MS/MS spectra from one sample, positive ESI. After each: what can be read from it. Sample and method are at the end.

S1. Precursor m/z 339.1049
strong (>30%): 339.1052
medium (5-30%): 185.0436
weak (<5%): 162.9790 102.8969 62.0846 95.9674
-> Best ion formula, uncertain: C14H20NaO8+. A better scan would help confirm this. Retention time: 2.5 min. Collision energy 60.

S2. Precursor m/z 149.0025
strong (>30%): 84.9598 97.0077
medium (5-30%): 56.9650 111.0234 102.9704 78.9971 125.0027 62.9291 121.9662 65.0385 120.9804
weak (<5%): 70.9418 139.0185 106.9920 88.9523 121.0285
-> Likely calcium adduct ion: CaC5H5N2O+. Confidence 0.70. The spectrum may be mixed. Retention time: 2.6 min. Collision energy 60.

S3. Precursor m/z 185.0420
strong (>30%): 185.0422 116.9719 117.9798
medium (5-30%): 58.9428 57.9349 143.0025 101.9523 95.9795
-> Composition C6H10NaO5+; not identified further. This ion alone may not settle the call. Retention time: 2.5 min. Collision energy 60.

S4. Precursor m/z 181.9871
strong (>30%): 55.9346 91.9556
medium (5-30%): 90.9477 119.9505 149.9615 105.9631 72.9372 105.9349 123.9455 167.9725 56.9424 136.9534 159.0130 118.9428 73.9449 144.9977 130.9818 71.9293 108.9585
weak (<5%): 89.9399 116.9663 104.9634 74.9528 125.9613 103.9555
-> Likely inorganic or metal-containing ion. Confidence 0.80. Retention time: 2.6 min. Collision energy 60.

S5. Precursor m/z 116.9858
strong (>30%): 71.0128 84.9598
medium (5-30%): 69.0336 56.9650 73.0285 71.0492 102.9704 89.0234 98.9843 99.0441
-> Likely inorganic or metal-containing ion. A better scan would help confirm this. Confidence 0.78. The spectrum may be mixed. Retention time: 2.5 min. Collision energy 60.

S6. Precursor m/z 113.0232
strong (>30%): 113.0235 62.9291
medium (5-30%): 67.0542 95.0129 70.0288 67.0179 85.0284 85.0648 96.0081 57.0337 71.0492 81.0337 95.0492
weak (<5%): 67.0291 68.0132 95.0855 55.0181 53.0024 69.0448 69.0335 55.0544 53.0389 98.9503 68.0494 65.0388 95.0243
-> C5H5O3+; most likely C5H4O3 as [M+H]+. No structure assigned. The spectrum may be mixed. Retention time: 2.6 min. Collision energy 60.

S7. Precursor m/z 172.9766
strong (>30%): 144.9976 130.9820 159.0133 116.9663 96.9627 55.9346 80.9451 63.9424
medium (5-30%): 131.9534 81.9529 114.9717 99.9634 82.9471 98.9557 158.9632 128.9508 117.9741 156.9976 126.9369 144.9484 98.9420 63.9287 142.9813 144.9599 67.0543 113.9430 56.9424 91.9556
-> Likely inorganic or metal-containing ion. Confidence 0.80. The spectrum may be mixed. Retention time: 2.7 min. Collision energy 60.

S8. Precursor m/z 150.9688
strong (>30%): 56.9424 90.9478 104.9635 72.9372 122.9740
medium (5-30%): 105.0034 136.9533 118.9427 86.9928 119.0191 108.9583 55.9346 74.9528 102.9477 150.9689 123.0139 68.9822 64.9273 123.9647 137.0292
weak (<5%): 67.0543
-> Likely iron adduct ion: FeC2H7O4+. Confidence 0.97. Retention time: 2.6 min. Collision energy 60.

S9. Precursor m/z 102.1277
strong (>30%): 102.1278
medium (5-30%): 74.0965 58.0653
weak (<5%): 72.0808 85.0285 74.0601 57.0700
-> [M+H]+ of C6H15N; best candidate, uncertain: Triethylamine, CCN(CC)CC. Class: Organonitrogen compounds. Confidence 0.62. Retention time: 2.7 min. Collision energy 60.
Ranked candidates for C6H15N [M+H]+: Triethylamine, CCN(CC)CC, p=62%; something else, p=38%
Peak assignments: 57.0700 = C4H9+; 58.0653 = C3H8N+; 72.0808 = C4H10N+; 74.0965 = C4H12N+; 102.1278 = C6H16N+ (precursor)

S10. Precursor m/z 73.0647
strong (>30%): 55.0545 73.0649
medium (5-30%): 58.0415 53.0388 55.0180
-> C4H9O+; most likely C4H8O as [M+H]+. No structure assigned. Class: Organooxygen compounds. Confidence 0.95. Retention time: 2.5 min. Collision energy 60.
Ranked candidates for C4H8O [M+H]+: Butanone, CCC(C)=O, p=29%; 2-methylpropanal, CC(C)C=O, p=11%; something else, p=60%
Peak assignments: 55.0545 = C4H7+; 73.0649 = C4H9O+ (precursor)

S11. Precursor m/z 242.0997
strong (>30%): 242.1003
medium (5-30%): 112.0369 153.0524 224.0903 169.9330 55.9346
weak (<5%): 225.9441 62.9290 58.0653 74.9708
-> [M+Na]+ of C9H17NO5; best candidate, uncertain: pantothenic acid, CC(C)(CO)C(O)C(=O)NCCC(=O)O. Class: Organooxygen compounds. Confidence 0.66. Retention time: 2.6 min. Collision energy 60.
Ranked candidates for C9H17NO5 [M+Na]+: pantothenic acid, CC(C)(CO)C(O)C(=O)NCCC(=O)O, p=66%; 3-[(2,4-dihydroxy-4-methylpentanoyl)amino]propanoic acid, CC(C)(O)CC(O)C(=O)NCCC(=O)O, p=3%; something else, p=31%
Peak assignments: 58.0653 = C3H8N+; 112.0369 = C3H7NNaO2+; 153.0524 = C6H10NaO3+; 224.0903 = C9H15NNaO4+; 242.1003 = C9H17NNaO5+ (precursor)

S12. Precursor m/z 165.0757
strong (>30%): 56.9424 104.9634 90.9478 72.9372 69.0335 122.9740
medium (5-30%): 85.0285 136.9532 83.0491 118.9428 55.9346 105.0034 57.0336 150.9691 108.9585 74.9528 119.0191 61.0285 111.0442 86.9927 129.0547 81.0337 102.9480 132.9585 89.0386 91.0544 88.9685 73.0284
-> C6H13O5+; most likely C6H12O5 as [M+H]+. No structure assigned. Much of the strong signal is not assigned to this ion. The spectrum may be mixed. Retention time: 2.7 min. Collision energy 60.

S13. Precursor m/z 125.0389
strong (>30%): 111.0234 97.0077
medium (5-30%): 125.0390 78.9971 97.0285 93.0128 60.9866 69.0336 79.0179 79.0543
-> Likely aluminium adduct ion: AlC2H10O4+. Confidence 0.86. Retention time: 2.6 min. Collision energy 60.

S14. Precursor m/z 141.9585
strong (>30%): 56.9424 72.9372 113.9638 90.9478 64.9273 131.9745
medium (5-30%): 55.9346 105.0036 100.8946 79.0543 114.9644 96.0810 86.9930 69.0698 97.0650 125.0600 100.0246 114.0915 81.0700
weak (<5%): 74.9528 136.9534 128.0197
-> Likely inorganic or metal-containing ion. Confidence 0.80. Retention time: 2.7 min. Collision energy 60.

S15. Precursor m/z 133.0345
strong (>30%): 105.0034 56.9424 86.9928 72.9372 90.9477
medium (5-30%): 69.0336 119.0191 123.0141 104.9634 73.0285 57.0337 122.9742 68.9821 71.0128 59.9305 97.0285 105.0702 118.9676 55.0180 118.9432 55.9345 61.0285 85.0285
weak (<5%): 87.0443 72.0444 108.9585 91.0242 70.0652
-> Likely magnesium adduct ion: MgC3H9O4+. Confidence 0.97. The spectrum may be mixed. Retention time: 2.7 min. Collision energy 60.

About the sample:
Source: Cormus domestica
Instrument: Thermo Q Exactive Orbitrap
Preparation in this study: Freeze-dried fruit extracted with cold ethanol:water (4:1), sonicated, centrifuged. UPLC BEH C18, water/methanol with 0.1% formic acid gradient, Q Exactive Orbitrap positive mode, Compound Discoverer processing.
Time: T1 (harvest ripening stage 1)
Extract: ethanol:water 4:1
Material: fruit
Method: positive mode, data-dependent top5 MS2
Sample: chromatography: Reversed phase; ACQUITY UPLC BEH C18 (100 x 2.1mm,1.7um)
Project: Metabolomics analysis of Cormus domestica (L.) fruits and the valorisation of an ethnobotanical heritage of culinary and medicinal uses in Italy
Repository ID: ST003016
